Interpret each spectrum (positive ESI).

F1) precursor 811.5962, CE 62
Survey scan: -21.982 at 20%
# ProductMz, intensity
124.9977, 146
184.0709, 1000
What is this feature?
Likely the lipid PC 38:4 (C46H84NO8P, [M+H]+). What was isolated is the M+1 isotope of that ion. Retention 909 s.

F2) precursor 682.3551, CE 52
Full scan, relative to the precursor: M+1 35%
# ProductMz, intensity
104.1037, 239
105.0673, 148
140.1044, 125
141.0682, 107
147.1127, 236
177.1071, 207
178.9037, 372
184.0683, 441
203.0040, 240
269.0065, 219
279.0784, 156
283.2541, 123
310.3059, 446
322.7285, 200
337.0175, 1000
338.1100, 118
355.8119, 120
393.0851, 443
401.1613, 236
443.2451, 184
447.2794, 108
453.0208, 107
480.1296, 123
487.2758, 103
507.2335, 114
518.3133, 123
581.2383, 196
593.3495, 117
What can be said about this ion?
Low-mass fragments fit 141.0682 C11H9+. Retention 965 s.

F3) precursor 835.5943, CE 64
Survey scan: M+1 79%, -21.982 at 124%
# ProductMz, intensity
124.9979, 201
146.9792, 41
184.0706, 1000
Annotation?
Best ion formula, uncertain: C48H85NO8P+. Likely class: Glycerophospholipids. What was isolated is the M+1 isotope of that ion. Retention 1001 s.

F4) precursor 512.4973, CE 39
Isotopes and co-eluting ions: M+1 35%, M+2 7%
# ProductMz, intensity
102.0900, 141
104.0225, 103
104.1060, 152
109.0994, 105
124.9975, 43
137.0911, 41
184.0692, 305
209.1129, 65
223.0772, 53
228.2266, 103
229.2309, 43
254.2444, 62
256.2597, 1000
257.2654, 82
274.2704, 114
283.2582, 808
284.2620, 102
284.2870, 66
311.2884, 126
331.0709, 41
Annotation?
Low-mass fragments fit 109.0994 C8H13+, 104.1060 C5H14NO+. Often a marker: 104.1060 (choline); isomers are possible. Retention 884 s.

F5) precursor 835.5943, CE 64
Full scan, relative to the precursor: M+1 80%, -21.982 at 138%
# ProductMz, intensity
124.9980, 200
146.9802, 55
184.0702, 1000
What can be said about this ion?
Best ion formula, uncertain: C48H85NO8P+. What was isolated is the M+1 isotope of that ion. Retention 976 s.

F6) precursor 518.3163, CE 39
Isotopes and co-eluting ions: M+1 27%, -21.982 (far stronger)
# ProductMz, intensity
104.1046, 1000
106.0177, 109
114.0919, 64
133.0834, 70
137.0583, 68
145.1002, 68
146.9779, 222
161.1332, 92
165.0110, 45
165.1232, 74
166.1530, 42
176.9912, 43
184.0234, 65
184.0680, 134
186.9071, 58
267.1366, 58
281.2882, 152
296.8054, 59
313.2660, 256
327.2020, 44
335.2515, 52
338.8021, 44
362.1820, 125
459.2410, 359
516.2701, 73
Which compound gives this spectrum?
The ion is C24H50NNaO7P+. This ion alone may not settle the call. Much of the strong signal is not assigned to this ion. Retention 965 s.

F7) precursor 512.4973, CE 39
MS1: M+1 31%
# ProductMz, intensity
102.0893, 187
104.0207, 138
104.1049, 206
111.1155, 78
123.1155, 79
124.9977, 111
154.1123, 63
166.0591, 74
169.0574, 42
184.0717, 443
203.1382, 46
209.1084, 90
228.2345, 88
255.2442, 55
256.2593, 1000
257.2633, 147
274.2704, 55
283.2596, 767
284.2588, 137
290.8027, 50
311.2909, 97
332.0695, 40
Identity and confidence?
Low-mass fragments fit 123.1155 C9H15+, 111.1155 C8H15+. Retention 911 s.

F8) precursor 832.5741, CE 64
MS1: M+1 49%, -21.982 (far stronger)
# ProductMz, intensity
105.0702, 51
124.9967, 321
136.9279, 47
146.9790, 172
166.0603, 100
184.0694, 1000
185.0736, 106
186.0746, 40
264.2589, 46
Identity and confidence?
Best ion formula, uncertain: C46H84NNaO8P+. Likely class: Glycerophospholipids. This ion alone may not settle the call. Retention 902 s.

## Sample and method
Source: Homo sapiens
Instrument: Agilent 6550 QTOF
Sample: material: follicular fluid; method: RPLC positive mode; fertility status: Control; sample source: Follicular fluid
Data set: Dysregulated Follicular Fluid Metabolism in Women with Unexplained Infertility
